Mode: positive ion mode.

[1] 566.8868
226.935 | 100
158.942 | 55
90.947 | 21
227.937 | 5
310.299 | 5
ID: Likely inorganic or metal-containing ion. Estimated probability 0.80. tR 10.5 min.

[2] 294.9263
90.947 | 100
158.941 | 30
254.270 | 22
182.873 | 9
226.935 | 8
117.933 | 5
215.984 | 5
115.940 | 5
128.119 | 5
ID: Likely inorganic or metal-containing ion. Estimated probability 0.80. tR 9.8 min.

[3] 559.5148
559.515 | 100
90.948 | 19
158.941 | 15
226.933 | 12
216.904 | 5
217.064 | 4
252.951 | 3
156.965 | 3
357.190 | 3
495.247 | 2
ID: Likely inorganic or metal-containing ion. Estimated probability 0.80. tR 10.9 min.

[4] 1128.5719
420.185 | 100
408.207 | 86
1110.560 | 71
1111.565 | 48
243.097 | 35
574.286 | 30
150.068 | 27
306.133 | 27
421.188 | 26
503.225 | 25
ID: Precursor loses H2O to 1110.560. tR 3.3 min.

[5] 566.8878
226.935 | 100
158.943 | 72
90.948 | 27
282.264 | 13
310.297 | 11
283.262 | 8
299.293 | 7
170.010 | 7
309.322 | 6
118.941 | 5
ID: Likely inorganic or metal-containing ion. Estimated probability 0.80. tR 9.9 min.

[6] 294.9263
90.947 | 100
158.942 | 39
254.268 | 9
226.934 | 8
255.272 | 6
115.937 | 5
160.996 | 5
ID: Likely inorganic or metal-containing ion. Estimated probability 0.80. tR 10.4 min.

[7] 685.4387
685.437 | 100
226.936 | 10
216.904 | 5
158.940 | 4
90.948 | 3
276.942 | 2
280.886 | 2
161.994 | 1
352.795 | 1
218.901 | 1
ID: The ion is C42H63NaO4P+. This ion alone may not settle the call. tR 10.1 min.

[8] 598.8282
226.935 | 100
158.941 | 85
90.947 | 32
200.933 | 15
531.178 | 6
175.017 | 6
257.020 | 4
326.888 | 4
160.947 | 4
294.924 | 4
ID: Likely inorganic or metal-containing ion. Estimated probability 0.80. tR 10.1 min.

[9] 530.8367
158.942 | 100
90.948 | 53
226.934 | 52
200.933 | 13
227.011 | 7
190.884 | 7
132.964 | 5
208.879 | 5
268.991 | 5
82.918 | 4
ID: Likely inorganic or metal-containing ion. Estimated probability 0.80. tR 9.7 min.

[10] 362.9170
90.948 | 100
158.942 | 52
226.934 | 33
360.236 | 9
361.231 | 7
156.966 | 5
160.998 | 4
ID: Likely inorganic or metal-containing ion. Estimated probability 0.80. tR 10.3 min.

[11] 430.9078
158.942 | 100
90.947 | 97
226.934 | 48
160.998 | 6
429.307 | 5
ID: Likely inorganic or metal-containing ion. Estimated probability 0.80. tR 11.0 min.

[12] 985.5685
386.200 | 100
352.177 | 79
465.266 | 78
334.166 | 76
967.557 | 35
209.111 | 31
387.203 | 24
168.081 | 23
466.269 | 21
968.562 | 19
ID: Precursor loses H2O to 967.557. tR 3.3 min.

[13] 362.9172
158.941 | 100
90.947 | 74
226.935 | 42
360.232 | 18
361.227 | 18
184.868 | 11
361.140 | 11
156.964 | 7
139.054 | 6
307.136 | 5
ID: Likely inorganic or metal-containing ion. Estimated probability 0.80. tR 9.7 min.

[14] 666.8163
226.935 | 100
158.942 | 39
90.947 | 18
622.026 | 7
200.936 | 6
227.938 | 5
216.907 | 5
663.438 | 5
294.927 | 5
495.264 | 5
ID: Likely inorganic or metal-containing ion. Estimated probability 0.80. tR 10.1 min.

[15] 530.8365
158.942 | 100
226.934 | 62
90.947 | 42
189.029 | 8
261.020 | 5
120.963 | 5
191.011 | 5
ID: Likely inorganic or metal-containing ion. Estimated probability 0.80. tR 10.7 min.

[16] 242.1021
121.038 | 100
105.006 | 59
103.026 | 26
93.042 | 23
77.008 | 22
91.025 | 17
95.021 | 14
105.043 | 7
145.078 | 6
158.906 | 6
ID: Candidate ion formulas, none certain: C11H16NO5+ (score 0.44, explains 63%). tR 2.9 min.

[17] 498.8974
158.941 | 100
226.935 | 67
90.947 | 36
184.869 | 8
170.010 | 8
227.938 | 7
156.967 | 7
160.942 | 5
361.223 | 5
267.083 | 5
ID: Likely inorganic or metal-containing ion. Estimated probability 0.80. tR 9.9 min.

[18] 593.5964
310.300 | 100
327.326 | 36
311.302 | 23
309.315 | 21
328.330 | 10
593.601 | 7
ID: Candidate ion formulas, none certain: C38H77N2O2+ (score 0.14, explains 60%). tR 9.2 min.

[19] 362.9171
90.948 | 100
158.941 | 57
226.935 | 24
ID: Likely inorganic or metal-containing ion. Estimated probability 0.80. tR 10.8 min.

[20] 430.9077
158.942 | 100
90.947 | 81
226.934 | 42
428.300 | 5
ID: Likely inorganic or metal-containing ion. Estimated probability 0.80. tR 10.4 min.

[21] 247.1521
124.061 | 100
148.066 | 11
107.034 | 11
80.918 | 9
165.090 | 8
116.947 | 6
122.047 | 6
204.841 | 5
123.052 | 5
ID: No confident match or formula. tR 8.3 min.

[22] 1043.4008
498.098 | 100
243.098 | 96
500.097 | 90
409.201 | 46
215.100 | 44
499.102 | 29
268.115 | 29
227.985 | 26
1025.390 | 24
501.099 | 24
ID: Precursor loses H2O to 1025.390. tR 3.1 min.

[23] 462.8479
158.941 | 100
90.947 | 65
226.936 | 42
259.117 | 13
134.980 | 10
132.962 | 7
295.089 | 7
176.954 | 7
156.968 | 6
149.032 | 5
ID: Likely inorganic or metal-containing ion. Estimated probability 0.80. tR 9.9 min.

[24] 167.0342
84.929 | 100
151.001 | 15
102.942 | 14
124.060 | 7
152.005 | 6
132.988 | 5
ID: Likely inorganic or metal-containing ion. Estimated probability 0.80. tR 0.6 min.

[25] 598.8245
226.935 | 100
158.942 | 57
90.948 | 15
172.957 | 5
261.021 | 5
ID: Likely inorganic or metal-containing ion. Estimated probability 0.80. tR 10.9 min.

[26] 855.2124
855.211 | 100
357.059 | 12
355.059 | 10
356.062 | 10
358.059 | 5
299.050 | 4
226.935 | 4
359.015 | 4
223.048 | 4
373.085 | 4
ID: Best ion formula, uncertain: C42H40NaO18+. Estimated probability 0.55. tR 9.3 min.

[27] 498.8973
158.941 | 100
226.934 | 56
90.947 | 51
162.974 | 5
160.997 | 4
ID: Likely inorganic or metal-containing ion. Estimated probability 0.80. tR 10.4 min.

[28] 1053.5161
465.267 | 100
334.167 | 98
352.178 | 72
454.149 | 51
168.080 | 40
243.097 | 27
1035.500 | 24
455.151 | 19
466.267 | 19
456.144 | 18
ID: Precursor loses H2O to 1035.500. tR 3.6 min.

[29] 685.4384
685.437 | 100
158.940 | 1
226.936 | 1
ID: The ion is C42H63NaO4P+. This ion alone may not settle the call. tR 10.1 min.

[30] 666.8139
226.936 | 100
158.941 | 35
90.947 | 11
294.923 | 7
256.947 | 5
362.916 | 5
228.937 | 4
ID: Likely inorganic or metal-containing ion. Estimated probability 0.80. tR 11.0 min.

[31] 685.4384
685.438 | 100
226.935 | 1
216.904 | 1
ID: The ion is C42H63NaO4P+. This ion alone may not settle the call. tR 10.1 min.

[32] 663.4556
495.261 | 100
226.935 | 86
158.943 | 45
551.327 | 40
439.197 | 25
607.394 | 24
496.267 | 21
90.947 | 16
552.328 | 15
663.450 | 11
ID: Best ion formula, uncertain: C42H64O4P+. This scan alone may not settle the call. Much of the strong signal is not assigned to this ion. tR 10.2 min.

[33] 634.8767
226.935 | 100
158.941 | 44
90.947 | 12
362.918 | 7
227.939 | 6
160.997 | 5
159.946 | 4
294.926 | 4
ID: Likely inorganic or metal-containing ion. Estimated probability 0.80. tR 10.4 min.

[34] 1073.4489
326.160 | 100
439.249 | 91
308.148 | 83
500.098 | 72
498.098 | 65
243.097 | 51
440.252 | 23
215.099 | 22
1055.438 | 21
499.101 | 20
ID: Precursor loses H2O to 1055.438. tR 3.5 min.

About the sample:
Source: Cyanobacteria
MS platform: maXis
Study design: Cyanobacteria crude extracts and solid-phase extraction (SPE) fractions were analysed by LC-MS/MS for molecular networking. The runs include extracts, fractions, pooled QC and methanol blanks, with no designed comparison between conditions.
Sample: method: C18 reversed phase, ESI, maXis Q-TOF
Data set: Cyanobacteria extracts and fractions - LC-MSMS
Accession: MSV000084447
